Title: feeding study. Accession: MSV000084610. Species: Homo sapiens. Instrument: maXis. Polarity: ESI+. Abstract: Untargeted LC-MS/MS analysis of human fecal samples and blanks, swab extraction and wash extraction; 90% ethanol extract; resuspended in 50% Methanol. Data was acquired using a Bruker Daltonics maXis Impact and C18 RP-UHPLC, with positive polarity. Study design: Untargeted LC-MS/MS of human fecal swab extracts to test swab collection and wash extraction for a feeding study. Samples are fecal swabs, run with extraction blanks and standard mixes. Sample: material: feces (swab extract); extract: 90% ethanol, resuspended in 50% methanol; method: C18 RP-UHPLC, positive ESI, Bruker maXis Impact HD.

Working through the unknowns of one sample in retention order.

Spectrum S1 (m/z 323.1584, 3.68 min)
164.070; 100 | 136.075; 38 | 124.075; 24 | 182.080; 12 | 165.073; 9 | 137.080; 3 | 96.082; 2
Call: Tentative composition C16H23N2O5+.
Peak assignments: 182.080: C9H12NO3+; 164.070: C9H10NO2+; 136.075: C8H10NO+; 124.075: C7H10NO+

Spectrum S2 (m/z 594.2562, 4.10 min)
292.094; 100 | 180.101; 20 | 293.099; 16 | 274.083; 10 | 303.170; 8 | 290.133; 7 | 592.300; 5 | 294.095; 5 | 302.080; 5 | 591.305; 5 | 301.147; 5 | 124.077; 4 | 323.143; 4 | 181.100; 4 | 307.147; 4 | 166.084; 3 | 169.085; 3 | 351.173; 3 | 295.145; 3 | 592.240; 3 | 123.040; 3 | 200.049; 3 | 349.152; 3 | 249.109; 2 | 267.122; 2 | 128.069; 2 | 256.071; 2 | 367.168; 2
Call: Formula candidates: C29H40NO12+ (92% of fragment height).

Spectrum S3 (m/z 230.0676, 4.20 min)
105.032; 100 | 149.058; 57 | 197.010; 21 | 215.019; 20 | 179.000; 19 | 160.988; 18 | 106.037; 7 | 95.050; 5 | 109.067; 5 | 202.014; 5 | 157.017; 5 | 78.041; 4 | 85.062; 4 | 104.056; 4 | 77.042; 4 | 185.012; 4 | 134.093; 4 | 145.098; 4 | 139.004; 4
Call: No annotation.

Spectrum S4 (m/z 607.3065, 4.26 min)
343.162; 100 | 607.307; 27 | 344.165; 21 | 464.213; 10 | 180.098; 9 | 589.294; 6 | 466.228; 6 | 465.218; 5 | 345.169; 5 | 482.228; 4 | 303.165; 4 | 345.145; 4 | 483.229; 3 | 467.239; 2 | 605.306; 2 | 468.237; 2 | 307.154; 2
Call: C33H43N4O7+; most likely C33H42N4O7 as [M+H]+. No structure assigned. Class: Tetrapyrroles and derivatives.
Peak assignments: 607.307: C33H43N4O7+ (precursor); 464.213: C26H30N3O5+; 180.098: C5H14N3O4+

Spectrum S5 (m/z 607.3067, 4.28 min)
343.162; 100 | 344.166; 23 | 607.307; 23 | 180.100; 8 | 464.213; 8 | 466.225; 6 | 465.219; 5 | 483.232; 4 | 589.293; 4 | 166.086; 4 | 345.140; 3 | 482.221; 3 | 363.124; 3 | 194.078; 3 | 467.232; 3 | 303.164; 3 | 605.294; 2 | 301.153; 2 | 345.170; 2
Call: C33H43N4O7+; most likely C33H42N4O7 as [M+H]+. No structure assigned. Class: Tetrapyrroles and derivatives. A better scan would help confirm this.
Peak assignments: 607.307: C33H43N4O7+ (precursor); 483.232: C30H31N2O4+; 465.219: C30H29N2O3+; 343.162: C14H23N4O6+

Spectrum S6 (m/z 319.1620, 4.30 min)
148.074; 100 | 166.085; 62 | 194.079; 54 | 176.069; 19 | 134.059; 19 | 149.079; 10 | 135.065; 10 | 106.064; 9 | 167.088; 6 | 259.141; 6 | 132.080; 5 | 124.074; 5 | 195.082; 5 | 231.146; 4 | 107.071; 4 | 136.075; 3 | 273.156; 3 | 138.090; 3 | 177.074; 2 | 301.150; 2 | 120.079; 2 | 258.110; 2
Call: C17H23N2O4+; most likely C17H22N2O4 as [M+H]+. No structure assigned.
Peak assignments: 194.079: C10H12NO3+; 166.085: C9H12NO2+; 148.074: C9H10NO+; 135.065: C5H11O4+; 134.059: C8H8NO+; 132.080: C9H10N+; 124.074: C7H10NO+; 106.064: C7H8N+

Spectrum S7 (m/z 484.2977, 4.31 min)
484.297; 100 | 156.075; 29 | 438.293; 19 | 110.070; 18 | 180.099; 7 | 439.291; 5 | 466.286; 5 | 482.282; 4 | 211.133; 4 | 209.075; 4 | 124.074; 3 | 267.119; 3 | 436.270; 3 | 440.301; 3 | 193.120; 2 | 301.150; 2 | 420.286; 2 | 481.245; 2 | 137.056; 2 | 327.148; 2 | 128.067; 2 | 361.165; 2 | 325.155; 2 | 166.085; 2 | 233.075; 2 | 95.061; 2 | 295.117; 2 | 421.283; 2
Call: Tentative composition C24H42N3O7+.
Peak assignments: 484.297: C24H42N3O7+ (precursor); 466.286: C24H40N3O6+ loss of H2O; 438.293: C23H40N3O5+ loss of CH2O2; 420.286: C23H38N3O4+ loss of CH2O2 + H2O; 295.117: C15H19O6+; 267.119: C9H19N2O7+; 233.075: C8H13N2O6+; 211.133: C12H19O3+; 193.120: C7H17N2O4+; 166.085: C9H12NO2+; 156.075: C6H10N3O2+; 124.074: C7H10NO+; 110.070: C5H8N3+; 95.061: C5H7N2+

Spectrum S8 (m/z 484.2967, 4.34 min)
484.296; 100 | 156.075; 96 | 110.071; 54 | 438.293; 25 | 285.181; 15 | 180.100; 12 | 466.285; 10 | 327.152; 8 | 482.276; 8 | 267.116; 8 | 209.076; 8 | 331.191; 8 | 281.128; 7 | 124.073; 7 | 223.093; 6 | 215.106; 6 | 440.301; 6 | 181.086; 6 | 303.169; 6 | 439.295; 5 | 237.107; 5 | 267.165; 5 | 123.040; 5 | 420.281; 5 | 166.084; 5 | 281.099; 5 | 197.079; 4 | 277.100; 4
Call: Precursor loses H2O to 466.285, CH2O2 to 438.293.

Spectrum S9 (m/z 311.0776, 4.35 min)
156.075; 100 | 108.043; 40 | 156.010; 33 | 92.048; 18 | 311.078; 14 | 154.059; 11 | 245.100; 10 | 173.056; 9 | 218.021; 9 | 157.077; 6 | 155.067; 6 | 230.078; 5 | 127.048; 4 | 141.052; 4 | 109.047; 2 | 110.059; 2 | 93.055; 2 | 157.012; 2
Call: Tentative composition C12H15N4O4S+. A better scan would help confirm this. Some main peaks are unassigned, so the spectrum may be mixed.

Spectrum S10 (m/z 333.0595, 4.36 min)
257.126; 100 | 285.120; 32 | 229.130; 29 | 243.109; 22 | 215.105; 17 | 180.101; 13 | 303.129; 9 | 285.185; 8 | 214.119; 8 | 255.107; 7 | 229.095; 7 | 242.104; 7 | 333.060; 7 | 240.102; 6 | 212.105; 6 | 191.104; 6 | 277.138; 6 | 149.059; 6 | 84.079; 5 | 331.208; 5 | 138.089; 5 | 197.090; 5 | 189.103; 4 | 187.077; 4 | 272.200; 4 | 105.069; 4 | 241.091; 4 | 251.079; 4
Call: Tentative composition C12H14N4NaO4S+. Another ion of the same compound would help confirm this. Some main peaks are unassigned, so the spectrum may be mixed.

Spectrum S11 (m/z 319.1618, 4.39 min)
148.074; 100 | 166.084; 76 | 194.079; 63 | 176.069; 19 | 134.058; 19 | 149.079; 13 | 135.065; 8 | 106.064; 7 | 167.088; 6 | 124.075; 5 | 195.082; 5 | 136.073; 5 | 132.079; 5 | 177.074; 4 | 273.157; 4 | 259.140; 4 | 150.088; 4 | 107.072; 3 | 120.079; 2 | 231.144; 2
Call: C17H23N2O4+; most likely C17H22N2O4 as [M+H]+. No structure assigned. Some main peaks are unassigned, so the spectrum may be mixed.

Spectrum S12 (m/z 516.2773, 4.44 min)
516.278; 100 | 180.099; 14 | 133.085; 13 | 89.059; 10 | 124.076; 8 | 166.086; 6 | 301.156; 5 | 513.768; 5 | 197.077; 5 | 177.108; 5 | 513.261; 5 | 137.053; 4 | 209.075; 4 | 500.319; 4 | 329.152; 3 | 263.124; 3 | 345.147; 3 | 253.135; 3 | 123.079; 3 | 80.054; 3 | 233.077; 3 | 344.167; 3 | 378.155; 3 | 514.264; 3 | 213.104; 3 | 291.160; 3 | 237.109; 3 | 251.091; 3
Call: Low-mass fragments fit 89.059 C4H9O2+. Commonly read as 89.059 (polyethylene glycol unit), though other structures fit.

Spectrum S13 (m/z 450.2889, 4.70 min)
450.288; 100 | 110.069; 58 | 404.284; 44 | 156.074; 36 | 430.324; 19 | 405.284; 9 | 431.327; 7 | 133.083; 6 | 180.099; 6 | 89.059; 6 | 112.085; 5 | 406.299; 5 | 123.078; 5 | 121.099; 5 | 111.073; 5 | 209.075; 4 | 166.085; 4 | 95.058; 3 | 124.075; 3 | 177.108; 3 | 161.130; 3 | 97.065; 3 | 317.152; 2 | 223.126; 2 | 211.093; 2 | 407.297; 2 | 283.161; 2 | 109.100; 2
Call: Precursor loses CH2O2 to 404.284. Low-mass fragments fit 89.059 C4H9O2+.

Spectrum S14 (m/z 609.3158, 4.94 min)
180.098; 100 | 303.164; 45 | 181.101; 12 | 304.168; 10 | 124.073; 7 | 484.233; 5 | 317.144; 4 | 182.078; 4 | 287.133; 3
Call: Tentative composition C33H43N4O7+. What was isolated is the M+2 isotope of that ion.

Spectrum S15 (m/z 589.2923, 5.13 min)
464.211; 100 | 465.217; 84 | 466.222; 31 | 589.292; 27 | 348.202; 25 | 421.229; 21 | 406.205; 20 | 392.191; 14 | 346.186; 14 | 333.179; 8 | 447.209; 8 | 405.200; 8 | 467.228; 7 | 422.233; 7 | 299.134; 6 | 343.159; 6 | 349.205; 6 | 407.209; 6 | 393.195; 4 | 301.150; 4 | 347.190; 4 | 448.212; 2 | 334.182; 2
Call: Formula candidates: C34H41N2O7+ (100% of fragment height).

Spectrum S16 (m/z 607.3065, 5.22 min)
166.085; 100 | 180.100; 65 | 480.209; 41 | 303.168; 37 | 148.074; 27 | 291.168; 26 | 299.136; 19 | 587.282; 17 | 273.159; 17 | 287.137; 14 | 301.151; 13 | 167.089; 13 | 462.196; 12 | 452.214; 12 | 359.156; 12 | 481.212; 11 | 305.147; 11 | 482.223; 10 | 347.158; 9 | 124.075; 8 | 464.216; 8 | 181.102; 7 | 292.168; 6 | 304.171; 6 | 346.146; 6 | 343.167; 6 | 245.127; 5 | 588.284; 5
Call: C33H43N4O7+; most likely C33H42N4O7 as [M+H]+. No structure assigned. Class: Tetrapyrroles and derivatives. A better scan would help confirm this.
Peak assignments: 480.209: C26H30N3O6+; 464.216: C26H30N3O5+; 452.214: C25H30N3O5+; 359.156: C14H23N4O7+; 346.146: C22H20NO3+; 301.151: C12H21N4O5+; 273.159: C16H21N2O2+; 166.085: C9H12NO2+; 124.075: C7H10NO+

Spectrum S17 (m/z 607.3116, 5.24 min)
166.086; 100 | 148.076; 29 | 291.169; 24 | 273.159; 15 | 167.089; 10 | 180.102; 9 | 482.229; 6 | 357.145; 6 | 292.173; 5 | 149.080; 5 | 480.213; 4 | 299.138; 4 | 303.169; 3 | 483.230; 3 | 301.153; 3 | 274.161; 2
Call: C33H43N4O7+; most likely C33H42N4O7 as [M+H]+. No structure assigned. Class: Tetrapyrroles and derivatives.
Peak assignments: 273.159: C16H21N2O2+; 180.102: C10H14NO2+; 166.086: C9H12NO2+; 148.076: C9H10NO+

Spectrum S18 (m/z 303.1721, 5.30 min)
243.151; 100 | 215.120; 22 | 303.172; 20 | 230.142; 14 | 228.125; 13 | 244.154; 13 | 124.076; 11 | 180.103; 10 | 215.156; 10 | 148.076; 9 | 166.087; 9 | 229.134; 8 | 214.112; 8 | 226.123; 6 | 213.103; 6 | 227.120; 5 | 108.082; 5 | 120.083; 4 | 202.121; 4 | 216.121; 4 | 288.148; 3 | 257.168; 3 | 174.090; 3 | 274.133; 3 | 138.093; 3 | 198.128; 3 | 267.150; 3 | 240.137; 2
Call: [M+H]+ of C17H22N2O3; a weak lead is CCC1=C(C)C(=O)NC1=Cc1[nH]c(C)c(CCC(=O)O)c1C or something close to it. Class: Tetrapyrroles and derivatives.
Candidates for C17H22N2O3 [M+H]+, with the chance of each: CCC1=C(C)C(=O)NC1=Cc1[nH]c(C)c(CCC(=O)O)c1C 0.20; CCC1=C(CC)C(=Cc2[nH]cc(CCC(=O)O)c2C)NC1=O 0.04; CCC1=C(C)C(=O)NC1=Cc1cc(C)c(CCCC(=O)O)[nH]1 0.03; not listed 0.73
Peak assignments: 303.172: C17H23N2O3+ (precursor); 243.151: C15H19N2O+ loss of C2H4O2; 229.134: C14H17N2O+ loss of C3H6O2; 227.120: C14H15N2O+ loss of C3H8O2; 226.123: C15H16NO+ loss of C2H7NO2; 215.156: C14H19N2+ loss of C3H4O3; 215.120: C13H15N2O+ loss of C4H8O2; 213.103: C13H13N2O+ loss of C4H10O2; 180.103: C10H14NO2+; 166.087: C9H12NO2+; 148.076: C9H10NO+; 124.076: C7H10NO+; 108.082: C7H10N+

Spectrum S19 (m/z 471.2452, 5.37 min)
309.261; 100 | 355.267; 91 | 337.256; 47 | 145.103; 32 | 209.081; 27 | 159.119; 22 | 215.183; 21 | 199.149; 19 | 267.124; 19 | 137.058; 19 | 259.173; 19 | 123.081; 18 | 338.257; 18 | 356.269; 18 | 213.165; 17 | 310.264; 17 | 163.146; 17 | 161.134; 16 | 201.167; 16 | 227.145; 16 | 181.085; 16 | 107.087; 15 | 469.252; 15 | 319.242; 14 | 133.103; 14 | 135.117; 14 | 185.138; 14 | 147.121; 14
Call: C24H39O7S+; most likely C24H38O7S as [M+H]+. No structure assigned. Class: Steroids and steroid derivatives.
Candidates for C24H38O7S [M+H]+, with the chance of each: CC(CCC(=O)O)C1CCC2C3CCC4CC(OS(=O)(=O)O)CCC4(C)C3CC(=O)C12C (in silico) 0.13; not listed 0.87
Peak assignments: 355.267: C21H39O2S+; 319.242: C21H35S+; 309.261: C20H37S+; 259.173: C14H27O2S+; 215.183: C13H27S+; 213.165: C16H21+; 201.167: C12H25S+; 199.149: C15H19+; 161.134: C12H17+; 159.119: C9H19S+; 147.121: C8H19S+; 145.103: C11H13+; 135.117: C10H15+; 133.103: C10H13+; 107.087: C8H11+
